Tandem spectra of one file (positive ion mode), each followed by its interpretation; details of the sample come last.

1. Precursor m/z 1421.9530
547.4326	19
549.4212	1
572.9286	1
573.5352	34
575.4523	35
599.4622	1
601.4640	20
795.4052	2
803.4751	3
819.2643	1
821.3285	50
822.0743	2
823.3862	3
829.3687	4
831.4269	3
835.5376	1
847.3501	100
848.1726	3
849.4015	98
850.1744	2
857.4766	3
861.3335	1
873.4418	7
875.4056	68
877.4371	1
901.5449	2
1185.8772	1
Tentative composition C77H140NaO17P2+. Another ion of the same compound would help confirm this. Much of the strong signal is not assigned to this ion. Elutes at 24.8 min.

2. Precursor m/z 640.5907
311.1754	2
312.3886	1
313.2898	7 C23H37+
339.3151	57
341.3289	61
341.9460	1
367.3254	10
605.5776	100
621.3392	1
622.3648	3
623.5729	61
Tentative composition C39H78NO5+. Elutes at 24.5 min.

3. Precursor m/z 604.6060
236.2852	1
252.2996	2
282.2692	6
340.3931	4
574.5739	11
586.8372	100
Composition C40H78NO2+; not identified further. A better scan would help confirm this. Much of the strong signal is not assigned to this ion. Elutes at 24.7 min.

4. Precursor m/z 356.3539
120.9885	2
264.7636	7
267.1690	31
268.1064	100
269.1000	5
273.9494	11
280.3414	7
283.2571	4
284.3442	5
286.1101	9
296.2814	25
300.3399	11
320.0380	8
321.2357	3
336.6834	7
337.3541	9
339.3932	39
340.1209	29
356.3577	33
Tentative composition C22H46NO2+. Much of the strong signal is not assigned to this ion. Elutes at 24.8 min.

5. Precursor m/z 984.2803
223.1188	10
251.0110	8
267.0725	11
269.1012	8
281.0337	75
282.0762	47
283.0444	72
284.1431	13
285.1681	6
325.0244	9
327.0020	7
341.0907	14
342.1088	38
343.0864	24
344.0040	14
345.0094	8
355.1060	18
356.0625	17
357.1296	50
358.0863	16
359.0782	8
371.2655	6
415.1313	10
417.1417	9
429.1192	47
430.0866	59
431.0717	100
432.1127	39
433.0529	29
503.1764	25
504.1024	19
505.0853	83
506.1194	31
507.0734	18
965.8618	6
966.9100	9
Reads as siloxane background ion. A better scan would help confirm this. Elutes at 24.9 min.

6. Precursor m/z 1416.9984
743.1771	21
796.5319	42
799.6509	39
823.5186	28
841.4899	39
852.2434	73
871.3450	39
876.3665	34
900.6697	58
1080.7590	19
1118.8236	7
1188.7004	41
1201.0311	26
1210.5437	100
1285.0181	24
Tentative composition C77H144NO17P2+. Elutes at 24.7 min.

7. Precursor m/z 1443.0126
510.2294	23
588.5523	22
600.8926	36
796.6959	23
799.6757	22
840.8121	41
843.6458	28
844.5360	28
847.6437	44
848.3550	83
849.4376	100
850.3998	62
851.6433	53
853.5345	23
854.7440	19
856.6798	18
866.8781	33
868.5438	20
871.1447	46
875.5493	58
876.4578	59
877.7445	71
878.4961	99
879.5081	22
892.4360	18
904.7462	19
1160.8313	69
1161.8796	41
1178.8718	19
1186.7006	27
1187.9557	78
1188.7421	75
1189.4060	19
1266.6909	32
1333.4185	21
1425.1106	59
Tentative composition C79H146NO17P2+. Much of the strong signal is not assigned to this ion. Elutes at 24.8 min.

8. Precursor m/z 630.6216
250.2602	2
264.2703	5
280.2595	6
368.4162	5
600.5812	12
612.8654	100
Composition C42H80NO2+; not identified further. A better scan would help confirm this. Much of the strong signal is not assigned to this ion. Elutes at 24.8 min.

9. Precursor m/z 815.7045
184.0386	100 C4H11NO5P+
185.0524	7
533.4183	1
559.4459	2
561.5574	3
562.5203	1
571.5490	2
587.6364	4
675.6806	6 C44H87N2O2+
757.6457	1
773.7151	1
797.6859	10
798.7281	15
815.7144	26 C47H96N2O6P+ precursor
Probably SM 42:1;O2, C47H95N2O6P, as [M+H]+. Elutes at 24.8 min.

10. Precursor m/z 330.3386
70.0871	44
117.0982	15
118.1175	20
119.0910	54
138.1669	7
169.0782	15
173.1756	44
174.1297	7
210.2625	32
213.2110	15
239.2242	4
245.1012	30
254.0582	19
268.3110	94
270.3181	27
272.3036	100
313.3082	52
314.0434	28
Tentative composition C20H44NO2+. Much of the strong signal is not assigned to this ion. Elutes at 24.7 min.

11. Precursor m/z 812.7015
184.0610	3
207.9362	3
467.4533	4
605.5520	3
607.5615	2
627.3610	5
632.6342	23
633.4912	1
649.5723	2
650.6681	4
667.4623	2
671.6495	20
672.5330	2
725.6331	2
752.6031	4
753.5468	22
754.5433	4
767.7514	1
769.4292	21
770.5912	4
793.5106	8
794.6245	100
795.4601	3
Tentative composition C48H94NO8+. Much of the strong signal is not assigned to this ion. Elutes at 24.7 min.

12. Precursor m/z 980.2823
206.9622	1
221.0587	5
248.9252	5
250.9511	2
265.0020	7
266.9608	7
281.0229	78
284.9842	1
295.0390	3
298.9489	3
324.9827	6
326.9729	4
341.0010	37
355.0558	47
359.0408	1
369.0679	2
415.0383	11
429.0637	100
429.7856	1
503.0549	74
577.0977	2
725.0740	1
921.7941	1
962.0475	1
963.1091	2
Reads as siloxane background ion. A better scan would help confirm this. Elutes at 24.8 min.

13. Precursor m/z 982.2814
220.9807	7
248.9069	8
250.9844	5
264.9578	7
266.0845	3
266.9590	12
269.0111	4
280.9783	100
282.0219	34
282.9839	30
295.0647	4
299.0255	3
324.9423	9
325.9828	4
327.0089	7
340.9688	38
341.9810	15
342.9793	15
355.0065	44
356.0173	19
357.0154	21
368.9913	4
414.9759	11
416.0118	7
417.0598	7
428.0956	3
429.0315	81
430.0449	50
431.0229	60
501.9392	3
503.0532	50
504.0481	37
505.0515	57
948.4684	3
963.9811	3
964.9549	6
Reads as siloxane background ion. A better scan would help confirm this. Elutes at 24.8 min.

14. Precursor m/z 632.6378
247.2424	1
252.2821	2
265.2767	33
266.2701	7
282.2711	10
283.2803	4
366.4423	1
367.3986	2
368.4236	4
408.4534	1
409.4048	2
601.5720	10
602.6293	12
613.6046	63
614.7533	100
Composition C42H82NO2+; not identified further. A better scan would help confirm this. Much of the strong signal is not assigned to this ion. Elutes at 24.6 min.

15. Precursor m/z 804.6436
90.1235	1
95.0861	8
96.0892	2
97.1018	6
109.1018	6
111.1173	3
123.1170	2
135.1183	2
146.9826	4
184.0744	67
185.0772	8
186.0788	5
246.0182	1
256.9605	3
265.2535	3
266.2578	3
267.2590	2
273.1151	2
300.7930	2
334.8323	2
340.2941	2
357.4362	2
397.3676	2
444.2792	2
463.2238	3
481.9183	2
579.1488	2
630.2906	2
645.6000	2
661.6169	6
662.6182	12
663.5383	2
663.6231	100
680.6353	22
Mass differences fit C2H8NO4P to 663.6231. By mass alone: 109.1018 C8H13+, 97.1018 C7H13+, 95.0861 C7H11+. Elutes at 24.6 min.

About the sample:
Organism or sample type: Homo sapiens
MS platform: LTQ Orbitrap Velos
Preparation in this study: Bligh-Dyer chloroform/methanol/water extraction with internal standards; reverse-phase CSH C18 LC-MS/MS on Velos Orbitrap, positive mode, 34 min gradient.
Sample metadata: time: 48 h; strain: HEK293T; material: cells; treatment: viral protein NSP13 plasmid
Study: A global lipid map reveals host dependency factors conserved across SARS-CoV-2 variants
